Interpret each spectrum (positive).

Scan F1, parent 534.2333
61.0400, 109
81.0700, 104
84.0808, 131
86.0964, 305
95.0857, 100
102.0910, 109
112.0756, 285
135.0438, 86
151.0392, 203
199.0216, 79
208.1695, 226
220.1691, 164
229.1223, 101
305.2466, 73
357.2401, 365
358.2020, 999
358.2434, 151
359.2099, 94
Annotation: Mass differences fit C6H8O6 to 358.2020. Best ion formula, uncertain: C27H36NO10+. Retention time: 4.7 min.

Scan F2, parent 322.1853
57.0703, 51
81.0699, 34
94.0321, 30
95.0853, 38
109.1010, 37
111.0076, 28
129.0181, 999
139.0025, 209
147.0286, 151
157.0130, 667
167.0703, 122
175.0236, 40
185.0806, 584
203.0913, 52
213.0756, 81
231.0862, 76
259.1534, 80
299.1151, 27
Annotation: Main product ions: 259.1534 C13H23O5+, 203.0913 C9H15O5+, 167.0703 C9H11O3+, 157.0130 C6H5O5+, 147.0286 C5H7O5+, 129.0181 C5H5O4+. [M+NH4]+ of C14H24O7; a weak lead is 1,3-Dibutyl citrate, CCCCOC(=O)CC(O)(CC(=O)OCCCC)C(=O)O or something close to it. Retention time: 4.8 min.
Possible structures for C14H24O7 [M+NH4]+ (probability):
  1,3-Dibutyl citrate, CCCCOC(=O)CC(O)(CC(=O)OCCCC)C(=O)O: 28%
  5-butoxy-3-butoxycarbonyl-3-hydroxy-5-oxopentanoic acid, CCCCOC(=O)CC(O)(CC(=O)O)C(=O)OCCCC: 9%
  something else: 63%

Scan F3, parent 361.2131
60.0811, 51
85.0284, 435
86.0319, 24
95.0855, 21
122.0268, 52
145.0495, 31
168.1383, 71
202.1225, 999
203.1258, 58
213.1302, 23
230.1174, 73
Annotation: Small ions: 168.1383 C10H18NO+, 85.0284 C4H5O2+, 60.0811 C3H10N+. Possible markers: 85.0284 (the acylcarnitine marker). Ranked ion formulas (unconfirmed): C20H29N2O4+, score 0.08. Retention time: 4.6 min.

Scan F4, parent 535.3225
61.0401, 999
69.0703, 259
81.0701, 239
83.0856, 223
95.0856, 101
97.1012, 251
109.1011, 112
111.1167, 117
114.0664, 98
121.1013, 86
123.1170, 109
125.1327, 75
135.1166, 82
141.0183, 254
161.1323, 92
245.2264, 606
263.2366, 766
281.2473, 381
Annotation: Small ions: 141.0183 C6H5O4+, 97.1012 C7H13+, 69.0703 C5H9+. Ranked ion formulas (unconfirmed): C25H47N2O10+, score 0.41. Retention time: 5.3 min.

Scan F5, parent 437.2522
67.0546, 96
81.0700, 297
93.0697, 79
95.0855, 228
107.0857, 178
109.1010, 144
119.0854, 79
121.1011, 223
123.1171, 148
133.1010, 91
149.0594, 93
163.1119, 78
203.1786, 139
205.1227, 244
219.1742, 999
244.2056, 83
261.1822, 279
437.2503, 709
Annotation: Small ions: 121.1011 C9H13+, 95.0855 C7H11+, 81.0700 C6H9+. Retention time: 4.9 min.

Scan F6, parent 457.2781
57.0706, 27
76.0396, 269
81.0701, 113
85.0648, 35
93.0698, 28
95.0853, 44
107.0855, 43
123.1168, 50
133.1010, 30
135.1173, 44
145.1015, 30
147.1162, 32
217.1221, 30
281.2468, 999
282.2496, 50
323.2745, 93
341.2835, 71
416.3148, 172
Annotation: Mass differences fit C6H8O6 to 281.2468. Fragments: 281.2468 C18H33O2+, 135.1173 C10H15+, 123.1168 C9H15+, 107.0855 C8H11+, 95.0853 C7H11+, 81.0701 C6H9+. Best ion formula, uncertain: C24H41O8+. Retention time: 5.2 min.

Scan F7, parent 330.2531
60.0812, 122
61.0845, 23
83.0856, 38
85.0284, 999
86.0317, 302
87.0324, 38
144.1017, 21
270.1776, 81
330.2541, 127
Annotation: Small ions: 85.0284 C4H5O2+, 60.0812 C3H10N+. Possible markers: 85.0284 (the acylcarnitine marker). Retention time: 4.6 min.

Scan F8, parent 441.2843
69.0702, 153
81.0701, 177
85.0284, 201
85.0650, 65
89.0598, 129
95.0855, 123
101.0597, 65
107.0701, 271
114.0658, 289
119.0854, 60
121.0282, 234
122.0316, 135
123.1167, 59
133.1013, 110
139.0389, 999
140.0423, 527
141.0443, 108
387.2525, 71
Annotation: Assigned ions: 139.0389 C7H7O3+, 121.0282 C7H5O2+, 107.0701 C4H11O3+, 85.0284 C4H5O2+, 81.0701 C6H9+, 69.0702 C5H9+. Best ion formula, uncertain: C24H41O7+. Retention time: 5.2 min.

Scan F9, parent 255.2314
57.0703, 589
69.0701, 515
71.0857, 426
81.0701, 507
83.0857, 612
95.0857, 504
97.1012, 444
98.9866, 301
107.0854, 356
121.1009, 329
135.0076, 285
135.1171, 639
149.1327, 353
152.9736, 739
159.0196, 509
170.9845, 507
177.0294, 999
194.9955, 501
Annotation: Fragment formulas: 135.1171 C10H15+, 83.0857 C6H11+. Composition C16H31O2+; not identified further. Retention time: 5.3 min.

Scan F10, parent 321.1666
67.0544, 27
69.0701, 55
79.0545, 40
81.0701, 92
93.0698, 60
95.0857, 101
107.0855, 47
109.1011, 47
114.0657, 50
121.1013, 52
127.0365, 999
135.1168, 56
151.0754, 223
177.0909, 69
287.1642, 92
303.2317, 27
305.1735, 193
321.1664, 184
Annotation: Best ion formula, uncertain: C16H26NaO5+. This ion alone may not settle the call. Retention time: 5.0 min.

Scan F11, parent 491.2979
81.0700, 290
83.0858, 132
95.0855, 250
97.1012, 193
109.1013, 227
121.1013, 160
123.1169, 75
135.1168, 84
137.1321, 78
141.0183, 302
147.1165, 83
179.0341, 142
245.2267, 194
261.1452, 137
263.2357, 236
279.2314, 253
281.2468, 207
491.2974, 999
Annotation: Small ions: 141.0183 C6H5O4+, 95.0855 C7H11+, 81.0700 C6H9+. Ranked ion formulas (unconfirmed): C26H44NaO7+, score 0.38. Retention time: 5.2 min.

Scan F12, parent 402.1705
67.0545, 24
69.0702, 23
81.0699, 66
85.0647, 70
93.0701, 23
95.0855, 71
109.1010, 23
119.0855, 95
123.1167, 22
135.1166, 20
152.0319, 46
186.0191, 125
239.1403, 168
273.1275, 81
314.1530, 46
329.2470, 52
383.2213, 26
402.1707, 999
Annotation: Mass differences fit C5H7NO3 to 273.1275. Ion C20H29NNaO4S+, likely [M+Na]+ of C20H29NO4S; structure open. A better scan would help confirm this. Retention time: 5.1 min.

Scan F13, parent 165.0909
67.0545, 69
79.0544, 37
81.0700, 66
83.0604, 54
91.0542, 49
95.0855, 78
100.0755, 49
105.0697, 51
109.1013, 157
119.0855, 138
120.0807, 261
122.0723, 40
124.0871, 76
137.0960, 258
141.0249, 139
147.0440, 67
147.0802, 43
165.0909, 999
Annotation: Mass differences fit H2O to 147.0802, CO to 137.0960, CH2O2 to 119.0855, C2H4O2 to 105.0697. Small ions: 137.0960 C9H13O+, 120.0807 C8H10N+, 109.1013 C8H13+. Possible markers: 120.0807 (phenylalanine immonium). Retention time: 4.6 min.

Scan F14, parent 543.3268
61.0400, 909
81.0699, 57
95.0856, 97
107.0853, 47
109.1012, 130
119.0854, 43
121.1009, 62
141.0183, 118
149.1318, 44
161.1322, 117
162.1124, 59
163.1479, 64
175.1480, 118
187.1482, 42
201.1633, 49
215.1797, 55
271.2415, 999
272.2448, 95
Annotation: Ranked ion formulas (unconfirmed): C27H47N2O9+, score 0.60. Assuming C27H47N2O9+: main product ions: 271.2415 C20H31+, 175.1480 C13H19+, 141.0183 C6H5O4+, 109.1012 C8H13+. Retention time: 4.7 min.

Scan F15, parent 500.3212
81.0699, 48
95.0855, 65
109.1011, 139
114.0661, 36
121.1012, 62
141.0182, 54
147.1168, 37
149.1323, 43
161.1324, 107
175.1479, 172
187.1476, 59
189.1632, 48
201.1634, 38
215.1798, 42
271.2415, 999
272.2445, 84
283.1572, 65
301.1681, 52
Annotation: Peaks explained: 271.2415 C20H31+, 175.1479 C13H19+, 161.1324 C12H17+, 121.1012 C9H13+, 109.1011 C8H13+, 95.0855 C7H11+. Ion C26H46NO8+, likely [M+NH4]+ of C26H42O8; structure open. Retention time: 4.8 min.

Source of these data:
Species: Homo sapiens
Instrument: Q Exactive
Preparation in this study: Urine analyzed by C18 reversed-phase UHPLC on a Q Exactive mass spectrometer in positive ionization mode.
Sample: clinical group: healthy; method: C18 RP-UHPLC positive mode, Q Exactive; material: urine
Study: SEED Grants - - Urine
